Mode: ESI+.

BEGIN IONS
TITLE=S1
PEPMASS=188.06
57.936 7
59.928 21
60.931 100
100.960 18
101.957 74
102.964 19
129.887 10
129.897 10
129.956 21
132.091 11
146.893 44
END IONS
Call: Reads as inorganic or metal-containing ion. Retention 853 s.

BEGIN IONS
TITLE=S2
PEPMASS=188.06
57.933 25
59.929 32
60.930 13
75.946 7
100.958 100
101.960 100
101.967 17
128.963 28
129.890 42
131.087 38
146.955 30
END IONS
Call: Reads as inorganic or metal-containing ion. A better scan would help confirm this. Retention 850 s.

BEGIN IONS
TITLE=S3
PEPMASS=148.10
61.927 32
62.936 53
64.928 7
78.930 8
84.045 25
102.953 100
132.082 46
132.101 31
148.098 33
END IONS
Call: Reads as inorganic or metal-containing ion. Retention 850 s.

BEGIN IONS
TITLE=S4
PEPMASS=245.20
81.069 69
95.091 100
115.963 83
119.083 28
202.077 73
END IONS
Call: Reads as inorganic or metal-containing ion. A better scan would help confirm this. Retention 852 s.

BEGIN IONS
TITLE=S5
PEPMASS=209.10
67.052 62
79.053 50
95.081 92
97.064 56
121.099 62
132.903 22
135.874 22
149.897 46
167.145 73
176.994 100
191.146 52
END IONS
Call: Reads as inorganic or metal-containing ion. A better scan would help confirm this. Retention 849 s.

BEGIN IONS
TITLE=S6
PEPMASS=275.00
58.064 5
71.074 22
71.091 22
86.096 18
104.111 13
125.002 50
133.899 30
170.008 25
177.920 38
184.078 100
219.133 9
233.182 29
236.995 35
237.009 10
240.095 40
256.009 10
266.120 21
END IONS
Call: Reads as inorganic or metal-containing ion. A better scan would help confirm this. Retention 849 s.

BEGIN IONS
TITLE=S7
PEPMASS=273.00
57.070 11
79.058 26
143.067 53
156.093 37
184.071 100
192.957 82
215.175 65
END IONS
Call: Reads as inorganic or metal-containing ion. A better scan would help confirm this. Retention 849 s.

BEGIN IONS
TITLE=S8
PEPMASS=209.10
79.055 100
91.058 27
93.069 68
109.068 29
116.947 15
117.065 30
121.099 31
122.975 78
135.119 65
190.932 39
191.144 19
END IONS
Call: Reads as inorganic or metal-containing ion. A better scan would help confirm this. Retention 852 s.

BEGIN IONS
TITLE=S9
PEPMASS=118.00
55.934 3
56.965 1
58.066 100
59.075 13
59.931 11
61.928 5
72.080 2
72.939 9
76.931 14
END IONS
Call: Reads as inorganic or metal-containing ion. A better scan would help confirm this. Retention 848 s.

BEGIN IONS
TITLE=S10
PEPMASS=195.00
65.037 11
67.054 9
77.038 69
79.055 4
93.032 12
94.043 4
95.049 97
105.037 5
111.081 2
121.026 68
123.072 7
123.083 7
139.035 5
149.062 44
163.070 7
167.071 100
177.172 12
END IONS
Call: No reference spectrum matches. No confident formula. Retention 852 s.

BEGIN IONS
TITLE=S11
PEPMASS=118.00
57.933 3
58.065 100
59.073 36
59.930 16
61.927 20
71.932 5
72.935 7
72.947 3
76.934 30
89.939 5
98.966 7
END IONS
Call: Reads as inorganic or metal-containing ion. A better scan would help confirm this. Retention 851 s.

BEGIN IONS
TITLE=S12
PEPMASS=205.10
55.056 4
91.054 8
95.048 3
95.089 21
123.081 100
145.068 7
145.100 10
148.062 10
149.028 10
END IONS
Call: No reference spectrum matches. No confident formula. Retention 849 s.

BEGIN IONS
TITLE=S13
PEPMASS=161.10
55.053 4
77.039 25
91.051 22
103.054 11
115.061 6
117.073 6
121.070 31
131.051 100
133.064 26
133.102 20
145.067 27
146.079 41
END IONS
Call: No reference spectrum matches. No confident formula. Retention 848 s.

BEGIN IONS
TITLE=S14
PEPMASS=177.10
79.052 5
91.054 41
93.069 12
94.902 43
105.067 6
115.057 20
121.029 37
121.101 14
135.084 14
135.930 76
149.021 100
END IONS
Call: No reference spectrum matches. No confident formula. Retention 851 s.

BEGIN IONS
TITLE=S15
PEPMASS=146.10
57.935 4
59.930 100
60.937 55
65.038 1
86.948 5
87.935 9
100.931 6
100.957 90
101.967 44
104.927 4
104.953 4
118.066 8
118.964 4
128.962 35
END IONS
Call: Reads as inorganic or metal-containing ion. Retention 851 s.

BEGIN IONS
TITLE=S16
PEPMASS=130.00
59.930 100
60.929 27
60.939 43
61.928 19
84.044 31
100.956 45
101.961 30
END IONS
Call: Reads as inorganic or metal-containing ion. Retention 851 s.

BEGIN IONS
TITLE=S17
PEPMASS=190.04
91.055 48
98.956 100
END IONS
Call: Reads as inorganic or metal-containing ion. A better scan would help confirm this. Retention 853 s.

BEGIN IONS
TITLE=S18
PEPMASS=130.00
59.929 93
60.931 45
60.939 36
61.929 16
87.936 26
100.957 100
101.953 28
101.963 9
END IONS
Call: Reads as inorganic or metal-containing ion. Retention 849 s.

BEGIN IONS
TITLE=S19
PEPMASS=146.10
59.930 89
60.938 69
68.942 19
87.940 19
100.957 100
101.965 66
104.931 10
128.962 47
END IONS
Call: Reads as inorganic or metal-containing ion. Retention 848 s.

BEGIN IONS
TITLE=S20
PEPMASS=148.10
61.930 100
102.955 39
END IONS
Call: Reads as inorganic or metal-containing ion. A better scan would help confirm this. Retention 848 s.

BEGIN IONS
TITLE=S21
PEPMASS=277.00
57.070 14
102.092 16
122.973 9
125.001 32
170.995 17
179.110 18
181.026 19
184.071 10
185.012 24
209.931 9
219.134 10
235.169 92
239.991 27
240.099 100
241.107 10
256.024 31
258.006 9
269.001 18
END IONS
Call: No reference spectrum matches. No confident formula. Fragments with one fitting formula: 57.070 C4H9+. Retention 849 s.

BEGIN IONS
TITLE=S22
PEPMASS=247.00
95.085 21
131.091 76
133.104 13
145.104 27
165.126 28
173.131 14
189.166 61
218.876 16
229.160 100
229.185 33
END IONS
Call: Reads as inorganic or metal-containing ion. A better scan would help confirm this. Retention 849 s.

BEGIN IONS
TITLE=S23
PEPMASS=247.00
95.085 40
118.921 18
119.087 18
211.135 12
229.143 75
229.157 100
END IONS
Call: Reads as inorganic or metal-containing ion. A better scan would help confirm this. Retention 852 s.

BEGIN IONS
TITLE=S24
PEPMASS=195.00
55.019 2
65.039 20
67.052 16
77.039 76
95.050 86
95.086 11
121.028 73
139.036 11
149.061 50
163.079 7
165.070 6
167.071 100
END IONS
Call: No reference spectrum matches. No confident formula. Retention 849 s.

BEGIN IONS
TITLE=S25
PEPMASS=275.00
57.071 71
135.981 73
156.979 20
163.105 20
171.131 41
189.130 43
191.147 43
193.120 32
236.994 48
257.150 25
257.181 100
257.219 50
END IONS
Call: Reads as inorganic or metal-containing ion. A better scan would help confirm this. Retention 852 s.

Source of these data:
Organism or sample type: Mus musculus
MS platform: ABI Sciex 5600 TripleTOF
Sample metadata: genotype: Ahr heterozygous (Ahr+/-); material: serum; treatment: none (chow diet); chromatography: Reversed phase; ACQUITY UPLC BEH C18 (100 x 2.1mm,1.7um)
Project: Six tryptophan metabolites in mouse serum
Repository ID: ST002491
